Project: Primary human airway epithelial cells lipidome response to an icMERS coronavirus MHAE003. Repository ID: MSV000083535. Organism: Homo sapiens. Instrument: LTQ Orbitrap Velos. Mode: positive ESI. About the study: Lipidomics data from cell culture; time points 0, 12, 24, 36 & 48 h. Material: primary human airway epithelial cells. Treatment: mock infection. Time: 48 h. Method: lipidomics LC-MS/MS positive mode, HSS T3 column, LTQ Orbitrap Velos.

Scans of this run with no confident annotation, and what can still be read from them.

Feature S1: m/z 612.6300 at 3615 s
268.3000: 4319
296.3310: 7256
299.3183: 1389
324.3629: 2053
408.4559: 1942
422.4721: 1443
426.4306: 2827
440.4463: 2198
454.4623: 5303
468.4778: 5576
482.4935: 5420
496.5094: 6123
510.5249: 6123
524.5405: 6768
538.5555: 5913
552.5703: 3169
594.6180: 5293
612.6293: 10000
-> Mass differences fit H2O to 594.6180. Candidate ion formulas, none certain: C39H82NO3+ (score 0.88, explains 100%). If right, neutral C39H81NO3, [M+H]+. If C39H82NO3+: fragments: 594.6180 C39H80NO2+, 552.5703 C36H74NO2+, 538.5555 C35H72NO2+, 524.5405 C34H70NO2+, 510.5249 C33H68NO2+, 496.5094 C32H66NO2+, 482.4935 C31H64NO2+, 468.4778 C30H62NO2+, 454.4623 C29H60NO2+, 440.4463 C28H58NO2+, 426.4306 C27H56NO2+, 422.4721 C29H60N+, 408.4559 C28H58N+, 324.3629 C22H46N+, 296.3310 C20H42N+, 268.3000 C18H38N+.

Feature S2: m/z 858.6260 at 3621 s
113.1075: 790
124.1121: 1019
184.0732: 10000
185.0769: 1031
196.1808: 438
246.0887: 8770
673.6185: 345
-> Fragments with one fitting formula: 124.1121 C8H14N+, 113.1075 C6H13N2+.

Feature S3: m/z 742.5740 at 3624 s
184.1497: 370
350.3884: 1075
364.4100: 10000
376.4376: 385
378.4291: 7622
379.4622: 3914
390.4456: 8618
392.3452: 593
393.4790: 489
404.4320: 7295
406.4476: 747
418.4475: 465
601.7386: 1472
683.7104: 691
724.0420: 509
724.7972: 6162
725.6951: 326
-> Ion formula probably C42H81NO7P+. Some main peaks are unassigned, so the spectrum may be mixed.

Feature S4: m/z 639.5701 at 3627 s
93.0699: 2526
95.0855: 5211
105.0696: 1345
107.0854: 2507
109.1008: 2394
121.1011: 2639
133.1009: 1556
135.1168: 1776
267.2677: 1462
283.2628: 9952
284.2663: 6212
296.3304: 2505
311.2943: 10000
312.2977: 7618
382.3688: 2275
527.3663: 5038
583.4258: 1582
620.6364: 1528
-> Likely inorganic or metal-containing ion. This scan alone may not settle the call. Confidence 0.75.

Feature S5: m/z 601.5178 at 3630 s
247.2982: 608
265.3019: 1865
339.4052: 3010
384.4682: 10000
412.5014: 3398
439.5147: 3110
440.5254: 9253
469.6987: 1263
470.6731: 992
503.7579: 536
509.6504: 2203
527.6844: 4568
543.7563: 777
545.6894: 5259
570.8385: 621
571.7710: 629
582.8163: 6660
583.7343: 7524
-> The ion is C39H69O4+. This scan alone may not settle the call. Some main peaks are unassigned, so the spectrum may be mixed.

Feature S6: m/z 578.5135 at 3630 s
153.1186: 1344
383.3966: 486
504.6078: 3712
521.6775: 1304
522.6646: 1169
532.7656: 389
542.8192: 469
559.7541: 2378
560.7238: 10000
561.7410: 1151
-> The ion is C36H68NO4+. This scan alone may not settle the call.

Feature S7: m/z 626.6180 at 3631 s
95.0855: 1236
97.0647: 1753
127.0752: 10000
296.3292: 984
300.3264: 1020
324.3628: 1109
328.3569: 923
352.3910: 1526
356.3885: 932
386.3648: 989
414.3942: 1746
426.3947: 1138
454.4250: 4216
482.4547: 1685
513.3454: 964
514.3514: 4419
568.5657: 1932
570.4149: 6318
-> Fragments with one fitting formula: 95.0855 C7H11+.

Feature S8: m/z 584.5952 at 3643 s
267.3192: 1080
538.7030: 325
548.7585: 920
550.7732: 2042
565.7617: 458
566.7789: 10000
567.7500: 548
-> Ion formula probably C37H78NO3+. This scan alone may not settle the call. Some main peaks are unassigned, so the spectrum may be mixed.

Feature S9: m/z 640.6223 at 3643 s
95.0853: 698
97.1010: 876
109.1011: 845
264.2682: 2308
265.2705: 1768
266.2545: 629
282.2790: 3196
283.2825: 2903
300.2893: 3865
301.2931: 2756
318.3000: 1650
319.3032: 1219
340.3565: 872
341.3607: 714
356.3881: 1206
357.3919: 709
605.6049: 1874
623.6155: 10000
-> The ion is C40H82NO4+.

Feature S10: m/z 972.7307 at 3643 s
119.0105: 483
123.9950: 461
182.0893: 406
252.2665: 786
264.2684: 7073 (C18H34N+)
282.2772: 788
606.1430: 486
666.6104: 586
972.7217: 10000
-> Lipid Hex2Cer 42:2;O2 (C54H101NO13, [M+H]+); chains and positions are not fixed. This scan alone may not settle the call. Confidence 0.93.

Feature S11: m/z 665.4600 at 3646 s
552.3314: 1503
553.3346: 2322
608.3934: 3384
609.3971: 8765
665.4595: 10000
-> Mass differences fit C4H8 to 609.3971. Candidate ion formulas, none certain: C38H65O9+ (score 0.21, explains 89%).

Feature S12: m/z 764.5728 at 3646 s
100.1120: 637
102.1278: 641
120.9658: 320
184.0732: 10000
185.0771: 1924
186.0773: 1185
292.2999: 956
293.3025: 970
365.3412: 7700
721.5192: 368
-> Fragments with one fitting formula: 102.1278 C6H16N+, 100.1120 C6H14N+.

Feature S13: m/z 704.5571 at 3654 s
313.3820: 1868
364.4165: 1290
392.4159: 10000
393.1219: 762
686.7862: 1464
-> The ion is C39H79NO7P+. This scan alone may not settle the call.

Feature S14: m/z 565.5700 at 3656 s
281.2955: 1494 (C18H37N2+)
282.2794: 9863 (C18H36NO+)
299.3059: 906 (C18H39N2O+)
309.3267: 1407 (C20H41N2+)
310.3107: 10000 (C20H40NO+)
327.3373: 817 (C20H43N2O+)
-> [M+H]+ of C36H72N2O2; probably N-[2-(hexadecanoylamino)ethyl]octadecanamide, CCCCCCCCCCCCCCCCCC(=O)NCCNC(=O)CCCCCCCCCCCCCCC or a near isomer. Class: Fatty Acyls. Confidence 0.73.
Chance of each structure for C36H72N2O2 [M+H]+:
- N-[2-(hexadecanoylamino)ethyl]octadecanamide, CCCCCCCCCCCCCCCCCC(=O)NCCNC(=O)CCCCCCCCCCCCCCC: 0.73
- not listed: 0.27

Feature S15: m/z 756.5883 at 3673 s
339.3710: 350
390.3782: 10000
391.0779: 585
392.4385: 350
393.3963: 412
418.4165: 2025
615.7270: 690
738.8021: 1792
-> The ion is C43H83NO7P+. This scan alone may not settle the call. Some main peaks are unassigned, so the spectrum may be mixed.
